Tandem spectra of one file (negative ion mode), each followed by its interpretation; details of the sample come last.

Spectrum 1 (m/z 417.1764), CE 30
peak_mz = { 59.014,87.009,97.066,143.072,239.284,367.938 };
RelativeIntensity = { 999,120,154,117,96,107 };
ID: The ion is C19H29O10-. A better scan would help confirm this. The spectrum may be mixed. Eluted at 12.7 min.
Peaks:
143.072 C7H11O3-
97.066 C6H9O-
87.009 C3H3O3-
59.014 C2H3O2-

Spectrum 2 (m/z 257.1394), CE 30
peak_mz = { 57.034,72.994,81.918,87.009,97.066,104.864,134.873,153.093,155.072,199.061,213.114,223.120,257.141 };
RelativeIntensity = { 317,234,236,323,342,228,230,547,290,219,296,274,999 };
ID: The ion is C13H21O5-. A better scan would help confirm this. The spectrum may be mixed. Eluted at 13.1 min.
Peaks:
257.141 C13H21O5- precursor
213.114 C11H17O4- (loss of C2H4O)
199.061 C9H11O5- (loss of C4H10)
155.072 C8H11O3-
153.093 C9H13O2-
97.066 C6H9O-
87.009 C3H3O3-
57.034 C3H5O-

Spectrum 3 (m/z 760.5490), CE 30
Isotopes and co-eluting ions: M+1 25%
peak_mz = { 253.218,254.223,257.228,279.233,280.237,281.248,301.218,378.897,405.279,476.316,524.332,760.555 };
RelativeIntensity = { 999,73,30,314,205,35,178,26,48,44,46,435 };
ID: A weak lead: PC O-32:2, C40H78NO7P, [M+HCOO]-. A better scan would help confirm this. Eluted at 12.9 min.
Peaks:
760.555 C41H79NO9P- precursor
476.316 C24H47NO6P-
405.279 C28H37O2-
301.218 C20H29O2-
279.233 C18H31O2-
253.218 C16H29O2-

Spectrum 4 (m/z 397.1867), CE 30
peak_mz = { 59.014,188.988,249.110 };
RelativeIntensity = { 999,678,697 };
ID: The ion is C20H29O8-. Another ion of the same compound would help confirm this. The spectrum may be mixed. Eluted at 12.4 min.

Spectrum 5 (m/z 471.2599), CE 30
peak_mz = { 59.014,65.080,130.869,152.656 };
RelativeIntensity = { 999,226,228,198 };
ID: Best ion formula, uncertain: C24H39O9-. Another ion of the same compound would help confirm this. The spectrum may be mixed. Eluted at 13.1 min.
Peaks:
59.014 C2H3O2-

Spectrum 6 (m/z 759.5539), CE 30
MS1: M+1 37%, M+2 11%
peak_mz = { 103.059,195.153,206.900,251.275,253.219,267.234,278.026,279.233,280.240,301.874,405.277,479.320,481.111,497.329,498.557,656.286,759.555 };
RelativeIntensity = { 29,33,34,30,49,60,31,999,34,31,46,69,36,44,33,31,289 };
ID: Best ion formula, uncertain: C42H80O9P-. A better scan would help confirm this. Eluted at 13.0 min.
Peaks:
759.555 C42H80O9P- precursor
405.277 C21H42O5P-
279.233 C18H31O2-

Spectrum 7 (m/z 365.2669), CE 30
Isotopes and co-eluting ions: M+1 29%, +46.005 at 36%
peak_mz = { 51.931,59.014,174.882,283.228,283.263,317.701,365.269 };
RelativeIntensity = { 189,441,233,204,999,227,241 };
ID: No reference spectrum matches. No confident formula. Eluted at 12.8 min.

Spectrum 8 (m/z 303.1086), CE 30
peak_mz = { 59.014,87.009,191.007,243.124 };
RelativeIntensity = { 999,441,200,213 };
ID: Best ion formula, uncertain: C13H19O8-. The spectrum may be mixed. Eluted at 13.2 min.
Peaks:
87.009 C3H3O3-
59.014 C2H3O2-

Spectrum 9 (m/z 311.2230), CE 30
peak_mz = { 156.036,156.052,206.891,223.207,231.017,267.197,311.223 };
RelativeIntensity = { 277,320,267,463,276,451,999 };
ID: The ion is C18H31O4-. A better scan would help confirm this. The spectrum may be mixed. Eluted at 13.0 min.

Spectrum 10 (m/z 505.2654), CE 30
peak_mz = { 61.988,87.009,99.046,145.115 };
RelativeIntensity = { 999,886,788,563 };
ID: Best ion formula, uncertain: C24H41O11-. Another ion of the same compound would help confirm this. The spectrum may be mixed. Eluted at 12.9 min.
Peaks:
99.046 C5H7O2-
87.009 C3H3O3-

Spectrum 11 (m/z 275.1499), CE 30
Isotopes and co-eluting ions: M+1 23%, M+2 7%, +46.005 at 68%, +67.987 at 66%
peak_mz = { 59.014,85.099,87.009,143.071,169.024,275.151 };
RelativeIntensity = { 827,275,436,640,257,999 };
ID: Best ion formula, uncertain: C13H23O6-. Eluted at 12.7 min.
Peaks:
275.151 C13H23O6- precursor
143.071 C7H11O3-
87.009 C3H3O3-
59.014 C2H3O2-

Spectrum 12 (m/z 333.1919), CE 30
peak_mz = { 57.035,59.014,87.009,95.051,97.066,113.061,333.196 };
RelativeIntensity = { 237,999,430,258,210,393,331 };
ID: Best ion formula, uncertain: C16H29O7-. Another ion of the same compound would help confirm this. The spectrum may be mixed. Eluted at 12.9 min.
Peaks:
333.196 C16H29O7- precursor
113.061 C6H9O2-
97.066 C6H9O-
95.051 C6H7O-
87.009 C3H3O3-
59.014 C2H3O2-
57.035 C3H5O-

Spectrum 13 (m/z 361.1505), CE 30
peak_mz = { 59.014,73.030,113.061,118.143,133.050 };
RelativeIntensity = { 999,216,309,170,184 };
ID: The ion is C16H25O9-. A better scan would help confirm this. The spectrum may be mixed. Eluted at 13.0 min.
Peaks:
113.061 C6H9O2-
73.030 C3H5O2-
59.014 C2H3O2-

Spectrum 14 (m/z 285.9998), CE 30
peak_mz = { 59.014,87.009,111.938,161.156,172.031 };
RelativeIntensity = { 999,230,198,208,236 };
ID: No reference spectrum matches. No confident formula. The spectrum may be mixed. Eluted at 13.1 min.

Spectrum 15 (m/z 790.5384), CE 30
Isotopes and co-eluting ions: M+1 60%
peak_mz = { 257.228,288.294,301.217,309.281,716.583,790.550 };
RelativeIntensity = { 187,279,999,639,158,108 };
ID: A weak lead: PE 40:6, C45H78NO8P, [M-H]-. Eluted at 12.6 min.
Peaks:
301.217 C20H29O2-
257.228 C19H29-

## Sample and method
Organism: Caenorhabditis elegans
Acquired on: Thermo Orbitrap ID-X Tribrid
Study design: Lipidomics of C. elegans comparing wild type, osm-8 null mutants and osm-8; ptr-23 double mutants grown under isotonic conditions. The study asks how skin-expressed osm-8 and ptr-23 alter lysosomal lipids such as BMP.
Sample metadata: medium: NGM plates with OP50, 51 mM NaCl; time: day 1 adult; material: whole worms (day 1 adults); genotype: osm-8(dr170) mutant; method: negative mode lipidomics, C18
Project: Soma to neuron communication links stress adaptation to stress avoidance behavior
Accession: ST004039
